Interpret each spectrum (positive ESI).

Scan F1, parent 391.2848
114.128; 58 / 115.843; 53 / 117.058; 58 / 121.961; 53 / 132.855; 70 / 136.108; 48 / 149.024; 1000 [C8H5O3+] / 158.152; 48 / 167.034; 199 [C8H7O4+] / 199.026; 67 / 204.783; 360 / 204.868; 63 / 217.777; 51 / 249.894; 65 / 256.018; 67 / 257.840; 68 / 258.247; 104 / 258.283; 52 / 259.210; 77 / 267.993; 53 / 274.266; 47 / 279.160; 187 [C16H23O4+ (C8H16 lost)] / 284.067; 256 / 302.371; 59 / 305.101; 54 / 364.859; 53 / 386.281; 56 / 389.662; 50 / 391.284; 377 [precursor]
Best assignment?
Ion C24H39O4+, likely [M+H]+ of C24H38O4; structure open. Class: Benzene and substituted derivatives. Estimated probability 0.90. It comes off at 2353 s.

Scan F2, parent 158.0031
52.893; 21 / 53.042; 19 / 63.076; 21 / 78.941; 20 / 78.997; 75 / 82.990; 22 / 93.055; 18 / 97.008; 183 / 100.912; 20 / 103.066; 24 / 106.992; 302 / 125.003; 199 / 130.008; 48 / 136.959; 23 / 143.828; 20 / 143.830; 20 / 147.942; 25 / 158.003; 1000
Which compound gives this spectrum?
Losses from the precursor: CO to 130.008. Formula: undetermined. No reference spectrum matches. It comes off at 2293 s.

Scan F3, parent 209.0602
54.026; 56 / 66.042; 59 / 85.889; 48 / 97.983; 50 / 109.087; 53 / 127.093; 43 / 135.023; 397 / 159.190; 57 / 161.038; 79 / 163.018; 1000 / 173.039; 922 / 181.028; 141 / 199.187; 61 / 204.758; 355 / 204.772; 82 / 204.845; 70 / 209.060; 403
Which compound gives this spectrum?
Likely calcium adduct ion: CaC11H14Na+. Estimated probability 0.61. It comes off at 51 s.

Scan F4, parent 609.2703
161.194; 43 / 166.887; 34 / 193.796; 43 / 196.222; 36 / 199.007; 44 / 204.758; 260 / 249.896; 41 / 251.867; 37 / 253.075; 31 / 256.773; 40 / 258.167; 33 / 258.195; 40 / 258.214; 36 / 258.249; 34 / 258.263; 41 / 266.909; 45 / 279.711; 35 / 284.066; 150 / 328.857; 38 / 328.973; 49 / 335.042; 40 / 391.283; 164 / 418.509; 45 / 430.292; 34 / 448.386; 34 / 457.853; 40 / 472.455; 61 / 488.189; 33 / 509.367; 41 / 515.242; 215 [C32H35O6+ (C2H6O4 lost)] / 531.238; 1000 [C32H35O7+ (C2H6O3 lost)] / 537.659; 34 / 541.222; 66 [C33H33O7+ (CH8O3 lost)] / 548.874; 38 / 559.232; 292 [C33H35O8+ (CH6O2 lost)] / 577.238; 49
What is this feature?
Tentative composition C34H41O10+. Estimated probability 0.66. It comes off at 1353 s.
Ranked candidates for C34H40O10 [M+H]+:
- Scortechinone R, C=C(C)C(O)Cc1c(O)c2c(c3c1OC(C)C3(C)C)OC13C(=CC4(OC)CC1C(C)(C)OC3(CC=C(C)C(=O)O)C4=O)C2=O, p=0.36
- Scortechinone X, COC1Cc2c(oc3c(CC=C(C)C)c4c(c(O)c3c2=O)C(C)(C)C(C)O4)C2=C1C(CC=C(C)C(=O)O)(C(=O)O)OC2(C)C, p=0.06
- none of these, p=0.58

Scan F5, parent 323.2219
78.073; 39 / 81.015; 50 / 108.069; 48 / 112.910; 39 / 132.165; 42 / 147.117; 57 [C11H15+ (C8H16O4 lost)] / 165.899; 54 / 173.196; 38 / 175.217; 48 / 179.797; 46 / 189.164; 185 [C14H21+ (C5H10O4 lost)] / 199.058; 56 / 202.838; 43 / 203.179; 74 [C15H23+ (C4H8O4 lost)] / 204.825; 57 / 213.164; 413 [C16H21+ (C3H10O4 lost)] / 228.861; 49 / 231.174; 1000 [C16H23O+ (C3H8O3 lost)] / 258.107; 47 / 258.182; 58 / 258.210; 55 / 274.242; 51 / 284.066; 164 / 290.184; 42 / 302.354; 49
What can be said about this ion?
Tentative composition C19H31O4+. This spectrum alone may not be enough to confirm it. Estimated probability 0.62. It comes off at 541 s.

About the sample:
Organism: Dunaliella tertiolecta
Acquired on: LTQ Orbitrap
Strain: CCAP 19-7C
Extract: ethyl acetate
Material: microalgal culture extract
Data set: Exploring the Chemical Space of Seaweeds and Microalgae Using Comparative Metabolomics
